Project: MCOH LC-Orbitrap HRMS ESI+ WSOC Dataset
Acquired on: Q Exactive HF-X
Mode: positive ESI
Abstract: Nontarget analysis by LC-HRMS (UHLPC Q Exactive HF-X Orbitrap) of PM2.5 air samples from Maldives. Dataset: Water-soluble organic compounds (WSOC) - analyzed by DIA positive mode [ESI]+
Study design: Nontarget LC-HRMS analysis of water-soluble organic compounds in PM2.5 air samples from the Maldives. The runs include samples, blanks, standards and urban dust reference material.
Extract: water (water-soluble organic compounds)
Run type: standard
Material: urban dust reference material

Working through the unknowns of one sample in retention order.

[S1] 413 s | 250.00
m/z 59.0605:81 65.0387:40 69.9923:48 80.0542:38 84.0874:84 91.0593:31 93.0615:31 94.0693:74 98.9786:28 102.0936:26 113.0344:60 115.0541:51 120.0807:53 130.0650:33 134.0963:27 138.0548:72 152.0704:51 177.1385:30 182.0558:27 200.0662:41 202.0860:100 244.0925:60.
Reads as inorganic or metal-containing ion. A better scan would help confirm this.

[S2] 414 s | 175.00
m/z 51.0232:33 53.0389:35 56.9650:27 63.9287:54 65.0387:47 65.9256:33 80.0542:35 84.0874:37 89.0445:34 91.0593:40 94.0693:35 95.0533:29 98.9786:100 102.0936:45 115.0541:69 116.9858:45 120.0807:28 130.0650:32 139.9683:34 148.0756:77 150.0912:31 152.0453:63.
Reads as inorganic or metal-containing ion. A better scan would help confirm this.

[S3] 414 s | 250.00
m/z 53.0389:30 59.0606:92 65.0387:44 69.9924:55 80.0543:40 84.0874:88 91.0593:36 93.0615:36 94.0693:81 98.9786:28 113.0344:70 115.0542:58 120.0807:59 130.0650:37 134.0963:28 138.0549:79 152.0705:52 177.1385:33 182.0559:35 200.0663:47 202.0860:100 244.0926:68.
Reads as inorganic or metal-containing ion. A better scan would help confirm this.
